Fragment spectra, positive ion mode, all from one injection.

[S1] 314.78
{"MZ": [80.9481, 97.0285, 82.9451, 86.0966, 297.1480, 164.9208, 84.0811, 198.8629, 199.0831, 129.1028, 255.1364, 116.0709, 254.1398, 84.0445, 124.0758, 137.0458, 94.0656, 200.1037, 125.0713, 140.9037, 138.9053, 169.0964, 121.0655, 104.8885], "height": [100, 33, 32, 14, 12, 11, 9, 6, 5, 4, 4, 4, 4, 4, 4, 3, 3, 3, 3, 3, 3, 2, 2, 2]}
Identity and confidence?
Likely inorganic or metal-containing ion. A better scan would help confirm this. (p = 0.77). tR 39 s.

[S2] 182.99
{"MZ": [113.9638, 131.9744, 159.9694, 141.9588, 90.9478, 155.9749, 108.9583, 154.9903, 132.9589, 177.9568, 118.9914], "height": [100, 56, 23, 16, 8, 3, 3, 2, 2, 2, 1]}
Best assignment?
Likely inorganic or metal-containing ion. (p = 0.80). tR 32 s.

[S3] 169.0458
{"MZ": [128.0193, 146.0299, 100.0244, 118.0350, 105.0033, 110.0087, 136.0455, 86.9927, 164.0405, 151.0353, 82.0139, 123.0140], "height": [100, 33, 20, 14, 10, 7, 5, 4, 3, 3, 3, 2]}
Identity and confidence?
Reads as magnesium adduct ion (MgC5H9N2O3+). (p = 0.93). tR 34 s.

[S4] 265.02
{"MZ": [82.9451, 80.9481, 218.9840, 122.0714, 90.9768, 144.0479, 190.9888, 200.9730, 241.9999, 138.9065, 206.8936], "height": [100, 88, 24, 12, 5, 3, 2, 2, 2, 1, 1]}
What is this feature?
Likely inorganic or metal-containing ion. (p = 0.80). tR 35 s.

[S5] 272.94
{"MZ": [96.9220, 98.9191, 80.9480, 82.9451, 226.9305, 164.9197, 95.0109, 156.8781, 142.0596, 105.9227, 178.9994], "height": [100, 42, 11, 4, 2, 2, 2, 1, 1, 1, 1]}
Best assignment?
Likely inorganic or metal-containing ion. (p = 0.80). tR 37 s.

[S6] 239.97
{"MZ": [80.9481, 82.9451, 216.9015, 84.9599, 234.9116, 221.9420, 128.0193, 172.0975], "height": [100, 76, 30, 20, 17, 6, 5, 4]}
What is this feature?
Likely inorganic or metal-containing ion. (p = 0.80). tR 36 s.

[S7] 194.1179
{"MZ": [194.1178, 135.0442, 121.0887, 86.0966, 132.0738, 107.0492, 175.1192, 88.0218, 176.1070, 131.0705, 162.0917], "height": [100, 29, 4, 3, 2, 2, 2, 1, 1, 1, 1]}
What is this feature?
By mass alone: 107.0492 C7H7O+, 86.0966 C5H12N+. tR 38 s.

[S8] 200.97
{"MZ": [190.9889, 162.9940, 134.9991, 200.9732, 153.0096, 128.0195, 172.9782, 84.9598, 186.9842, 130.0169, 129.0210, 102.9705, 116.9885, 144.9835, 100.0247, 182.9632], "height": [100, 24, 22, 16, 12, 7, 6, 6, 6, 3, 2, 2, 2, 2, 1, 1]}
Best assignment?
Likely inorganic or metal-containing ion. A better scan would help confirm this. (p = 0.78). tR 34 s.

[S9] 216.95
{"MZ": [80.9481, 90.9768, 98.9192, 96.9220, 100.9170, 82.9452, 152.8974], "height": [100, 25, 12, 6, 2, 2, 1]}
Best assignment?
Likely inorganic or metal-containing ion. (p = 0.80). tR 36 s.

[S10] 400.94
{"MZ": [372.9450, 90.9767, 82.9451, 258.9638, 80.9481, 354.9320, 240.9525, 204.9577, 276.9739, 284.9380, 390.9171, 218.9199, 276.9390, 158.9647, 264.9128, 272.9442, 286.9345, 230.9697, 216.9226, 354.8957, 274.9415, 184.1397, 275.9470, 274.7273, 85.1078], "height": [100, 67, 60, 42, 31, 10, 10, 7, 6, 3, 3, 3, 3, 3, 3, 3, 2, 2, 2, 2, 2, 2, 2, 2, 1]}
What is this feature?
Likely inorganic or metal-containing ion. (p = 0.80). tR 35 s.

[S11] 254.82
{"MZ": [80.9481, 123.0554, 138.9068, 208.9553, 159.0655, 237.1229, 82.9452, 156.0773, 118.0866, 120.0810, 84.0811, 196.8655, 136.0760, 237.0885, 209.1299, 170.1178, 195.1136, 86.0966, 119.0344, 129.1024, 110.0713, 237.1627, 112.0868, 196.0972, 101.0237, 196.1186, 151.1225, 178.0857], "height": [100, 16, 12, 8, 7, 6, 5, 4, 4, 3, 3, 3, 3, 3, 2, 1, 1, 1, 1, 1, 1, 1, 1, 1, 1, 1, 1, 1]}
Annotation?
Likely inorganic or metal-containing ion. A better scan would help confirm this. (p = 0.78). tR 39 s.

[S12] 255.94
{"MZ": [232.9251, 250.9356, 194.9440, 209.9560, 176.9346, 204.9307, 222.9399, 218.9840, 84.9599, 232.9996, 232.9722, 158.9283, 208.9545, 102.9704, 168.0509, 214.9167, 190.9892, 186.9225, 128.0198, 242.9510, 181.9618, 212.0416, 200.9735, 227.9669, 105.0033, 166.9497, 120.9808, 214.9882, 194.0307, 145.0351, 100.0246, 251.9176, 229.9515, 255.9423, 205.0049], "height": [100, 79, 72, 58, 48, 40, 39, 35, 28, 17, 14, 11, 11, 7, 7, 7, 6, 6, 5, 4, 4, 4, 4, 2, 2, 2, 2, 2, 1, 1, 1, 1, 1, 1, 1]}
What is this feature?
Likely inorganic or metal-containing ion. (p = 0.80). tR 34 s.

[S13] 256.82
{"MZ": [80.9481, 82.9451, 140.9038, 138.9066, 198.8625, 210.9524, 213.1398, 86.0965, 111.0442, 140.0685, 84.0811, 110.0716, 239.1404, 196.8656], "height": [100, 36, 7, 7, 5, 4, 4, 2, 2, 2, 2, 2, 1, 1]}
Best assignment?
Likely inorganic or metal-containing ion. (p = 0.80). tR 38 s.

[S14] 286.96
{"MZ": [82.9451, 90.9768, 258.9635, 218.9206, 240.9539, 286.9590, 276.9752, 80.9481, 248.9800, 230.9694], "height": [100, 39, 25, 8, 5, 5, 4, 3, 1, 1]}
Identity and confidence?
Likely inorganic or metal-containing ion. (p = 0.80). tR 35 s.

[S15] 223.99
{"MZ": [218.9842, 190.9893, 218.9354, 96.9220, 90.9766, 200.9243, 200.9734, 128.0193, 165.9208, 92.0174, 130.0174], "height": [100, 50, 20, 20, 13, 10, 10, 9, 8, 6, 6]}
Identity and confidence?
Likely inorganic or metal-containing ion. A better scan would help confirm this. (p = 0.78). tR 36 s.

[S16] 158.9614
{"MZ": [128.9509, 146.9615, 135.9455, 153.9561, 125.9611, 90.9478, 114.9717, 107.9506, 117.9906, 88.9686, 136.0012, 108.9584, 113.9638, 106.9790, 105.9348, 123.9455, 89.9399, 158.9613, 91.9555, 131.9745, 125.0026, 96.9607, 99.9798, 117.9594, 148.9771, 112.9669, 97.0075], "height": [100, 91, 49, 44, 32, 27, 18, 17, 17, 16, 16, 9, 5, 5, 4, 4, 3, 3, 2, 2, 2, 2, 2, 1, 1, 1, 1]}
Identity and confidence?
Likely inorganic or metal-containing ion. (p = 0.80). tR 32 s.

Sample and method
Source given for the study: environmental samples
Mass spectrometer: Q Exactive
Study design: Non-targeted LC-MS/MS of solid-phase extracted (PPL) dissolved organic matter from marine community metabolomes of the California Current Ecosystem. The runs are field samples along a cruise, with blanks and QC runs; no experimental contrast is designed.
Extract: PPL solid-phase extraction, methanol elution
Latitude and longitude as deposited: 34.85 N, 121.42 W
Method: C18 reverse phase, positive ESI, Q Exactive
Material: seawater dissolved organic matter
Data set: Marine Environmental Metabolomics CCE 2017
